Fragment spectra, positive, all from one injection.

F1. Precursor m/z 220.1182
strong (>30%): 220.119 [C9H18NO5+ precursor]
medium (5-30%): 202.108 [C9H16NO4+] 90.055 [C3H8NO2+] 184.097 [C9H14NO3+] 217.107 146.998 110.975 116.036 173.125
weak (<5%): 103.072 154.942 117.038 155.121 124.076 [C7H10NO+] 166.044 173.079 178.127 185.098
Likely formula C9H17NO5 ([M+H]+, ion C9H18NO5+). A better scan would help confirm this. tR 0.7 min.
Possible structures for C9H17NO5 [M+H]+ (probability): pantothenic acid, CC(C)(CO)C(O)C(=O)NCCC(=O)O, p=0.35; Hyacinthacine c4, CC1C(O)C(O)C2C(O)C(O)C(CO)N12, p=0.03; none of these, p=0.62

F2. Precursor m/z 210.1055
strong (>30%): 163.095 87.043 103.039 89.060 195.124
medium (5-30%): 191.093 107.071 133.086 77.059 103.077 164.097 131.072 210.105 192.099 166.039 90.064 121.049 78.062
No annotation. tR 0.7 min.

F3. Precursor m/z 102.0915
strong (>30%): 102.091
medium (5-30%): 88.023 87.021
Ion formula C5H12NO+; adduct and structure open. A better scan would help confirm this. tR 0.8 min.

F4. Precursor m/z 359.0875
strong (>30%): 359.088 [C17H15N2O7+ precursor] 341.078 [C17H13N2O6+] 323.067 [C17H11N2O5+]
medium (5-30%): 279.074 [C13H13NO6+•] 265.059 [C12H11NO6+•] 342.082
weak (<5%): 221.074 181.074 277.061 [C16H9N2O3+] 324.067 209.070 325.085 266.060 192.070
Likely formula C17H14N2O7 ([M+H]+, ion C17H15N2O7+). tR 0.9 min.

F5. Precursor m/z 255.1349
strong (>30%): 175.124 [C11H15N2+] 148.111 237.124 [C12H17N2O3+]
medium (5-30%): 163.120 143.076 158.098 [C11H12N+] 176.127 176.112 219.114 [C12H15N2O2+] 84.079 149.115 239.151 140.036 139.117 164.134 134.093 121.081 165.127 [C11H17O+]
Tentatively pyrraline, NC(CCCCn1c(C=O)ccc1CO)C(=O)O or a related isomer (C12H18N2O4, [M+H]+). A better scan would help confirm this. tR 1.0 min.
Possible structures for C12H18N2O4 [M+H]+ (probability): pyrraline, NC(CCCCn1c(C=O)ccc1CO)C(=O)O, p=0.42; none of these, p=0.58

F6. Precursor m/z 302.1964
strong (>30%): 302.197 [C15H28NO5+ precursor] 102.092 [C5H12NO+]
medium (5-30%): 166.050 [C8H8NO3+] 300.066 123.115 148.037
weak (<5%): 167.053 120.045 [C7H6NO+] 277.999 128.108 [C7H14NO+] 184.170 [C11H22NO+] 212.060 109.055 189.131 261.158 187.104 247.087 286.993
Likely formula C15H27NO5 ([M+H]+, ion C15H28NO5+). tR 1.2 min.
Possible structures for C15H27NO5 [M+H]+ (probability): CCON1C(C)(C)CC(OC(=O)CCC(=O)O)CC1(C)C, p=0.10; CC1(C)CC(OC(=O)CCC(=O)O)CC(C)(C)N1CCO, p=0.07; none of these, p=0.83

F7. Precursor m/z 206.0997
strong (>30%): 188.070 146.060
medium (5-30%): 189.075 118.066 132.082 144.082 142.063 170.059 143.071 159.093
Small ions: 132.082 C9H10N+. tR 1.3 min.

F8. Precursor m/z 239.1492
strong (>30%): 89.059 [C4H9O2+] 133.085 239.148 [C10H23O6+ precursor]
medium (5-30%): 177.112 151.097 [C6H15O4+] 184.987 227.993 227.067 115.055 [C9H7+] 151.077 196.030 156.103 234.934
weak (<5%): 133.066 195.128
Tentatively pentaethylene glycol, OCCOCCOCCOCCOCCO or a related isomer (C10H22O6, [M+H]+). A better scan would help confirm this. tR 1.4 min.
Possible structures for C10H22O6 [M+H]+ (probability): pentaethylene glycol, OCCOCCOCCOCCOCCO, p=0.39; none of these, p=0.61

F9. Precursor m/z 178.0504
strong (>30%): 178.050 [C9H8NO3+ precursor] 136.040 [C7H6NO2+]
medium (5-30%): 108.044 [C6H6NO+]
weak (<5%): 81.035 150.051 119.045
Likely formula C9H7NO3 ([M+H]+, ion C9H8NO3+). A better scan would help confirm this. tR 1.9 min.

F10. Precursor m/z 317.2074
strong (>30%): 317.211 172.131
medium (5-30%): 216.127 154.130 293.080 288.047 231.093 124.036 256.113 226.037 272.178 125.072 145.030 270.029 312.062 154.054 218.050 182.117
Small ions: 125.072 C6H9N2O+. tR 1.9 min.

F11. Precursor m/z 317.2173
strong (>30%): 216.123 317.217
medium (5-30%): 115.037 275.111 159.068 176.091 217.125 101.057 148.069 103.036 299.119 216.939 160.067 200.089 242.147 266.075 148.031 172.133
Unknown. tR 2.0 min.

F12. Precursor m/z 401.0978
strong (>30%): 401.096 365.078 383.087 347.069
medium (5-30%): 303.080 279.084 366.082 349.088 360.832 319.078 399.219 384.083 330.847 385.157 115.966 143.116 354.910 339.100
Precursor loses H2O to 383.087, 2 H2O to 365.078. tR 2.0 min.

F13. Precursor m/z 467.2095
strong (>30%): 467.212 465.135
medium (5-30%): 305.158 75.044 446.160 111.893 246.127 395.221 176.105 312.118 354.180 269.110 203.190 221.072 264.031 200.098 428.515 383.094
Tentative composition C18H36NaO12+. This ion alone may not settle the call. tR 2.0 min.

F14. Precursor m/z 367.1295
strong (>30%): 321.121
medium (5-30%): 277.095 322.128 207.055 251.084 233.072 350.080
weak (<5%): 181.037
Tentative composition C20H19N2O5+. A better scan would help confirm this. tR 2.0 min.

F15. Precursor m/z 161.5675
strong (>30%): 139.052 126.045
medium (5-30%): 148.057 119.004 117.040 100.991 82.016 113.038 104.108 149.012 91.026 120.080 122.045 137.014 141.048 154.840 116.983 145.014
Unassigned. tR 2.0 min.

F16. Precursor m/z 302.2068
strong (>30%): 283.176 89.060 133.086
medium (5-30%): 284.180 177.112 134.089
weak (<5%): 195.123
Probably not a sample metabolite as such: magnesium adduct ion, MgC16H31O2Na+. tR 2.0 min.

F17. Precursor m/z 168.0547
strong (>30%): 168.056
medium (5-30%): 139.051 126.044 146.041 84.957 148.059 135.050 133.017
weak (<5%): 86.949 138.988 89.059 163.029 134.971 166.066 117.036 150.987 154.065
Precursor loses H2O + NH3 to 133.017, C2H2O to 126.044. tR 2.1 min.

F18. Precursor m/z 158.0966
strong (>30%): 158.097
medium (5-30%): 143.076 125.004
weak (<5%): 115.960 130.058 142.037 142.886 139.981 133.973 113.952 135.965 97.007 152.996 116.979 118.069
Ion formula C11H12N+; adduct and structure open. A better scan would help confirm this. tR 2.1 min.

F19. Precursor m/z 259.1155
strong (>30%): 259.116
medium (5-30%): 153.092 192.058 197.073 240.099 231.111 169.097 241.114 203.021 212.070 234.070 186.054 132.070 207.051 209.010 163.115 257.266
Tentative composition C15H16NO3+. The selected precursor is its M+1 isotope peak. tR 2.1 min.

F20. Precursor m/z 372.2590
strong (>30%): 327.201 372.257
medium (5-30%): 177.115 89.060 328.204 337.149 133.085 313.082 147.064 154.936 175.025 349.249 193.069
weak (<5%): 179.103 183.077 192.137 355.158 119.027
Precursor loses C2H7N to 327.201. Small ions: 89.060 C4H9O2+. tR 2.2 min.

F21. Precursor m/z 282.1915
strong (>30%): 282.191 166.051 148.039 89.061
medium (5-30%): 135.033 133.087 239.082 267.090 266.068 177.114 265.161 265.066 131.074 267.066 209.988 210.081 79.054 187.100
Tentative composition C12H28NO6+. tR 2.3 min.

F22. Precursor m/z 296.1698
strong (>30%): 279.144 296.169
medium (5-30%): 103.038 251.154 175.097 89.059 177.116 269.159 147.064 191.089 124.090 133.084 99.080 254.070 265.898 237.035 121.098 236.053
Precursor loses NH3 to 279.144, HCN to 269.159. Formula candidates: C12H26NO7+ (score 0.42, explains 29%). tR 2.3 min.

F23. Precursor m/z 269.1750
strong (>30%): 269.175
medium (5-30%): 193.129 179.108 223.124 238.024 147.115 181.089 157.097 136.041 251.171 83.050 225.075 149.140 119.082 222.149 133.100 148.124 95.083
Tentative composition C15H25O4+. Some main peaks are unassigned, so the spectrum may be mixed. tR 2.3 min.

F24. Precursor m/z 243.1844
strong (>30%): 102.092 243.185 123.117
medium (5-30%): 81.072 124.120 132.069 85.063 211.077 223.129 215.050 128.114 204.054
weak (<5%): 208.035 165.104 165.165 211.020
Small ions: 123.117 C9H15+. tR 2.4 min.

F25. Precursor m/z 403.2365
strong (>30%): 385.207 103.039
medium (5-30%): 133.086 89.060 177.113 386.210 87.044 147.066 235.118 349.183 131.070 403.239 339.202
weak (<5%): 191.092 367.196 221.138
Probably not a sample metabolite as such: magnesium adduct ion, MgC14H36N4O6Na+. tR 2.4 min.

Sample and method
Source: Homo sapiens
Acquired on: maXis impact HD
Preparation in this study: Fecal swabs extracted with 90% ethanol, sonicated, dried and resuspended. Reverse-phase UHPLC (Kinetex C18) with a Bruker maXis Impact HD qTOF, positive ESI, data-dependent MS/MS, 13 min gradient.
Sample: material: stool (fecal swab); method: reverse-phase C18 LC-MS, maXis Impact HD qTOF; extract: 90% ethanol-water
Project: American Gut Phase 1 - Metabolomics
Accession: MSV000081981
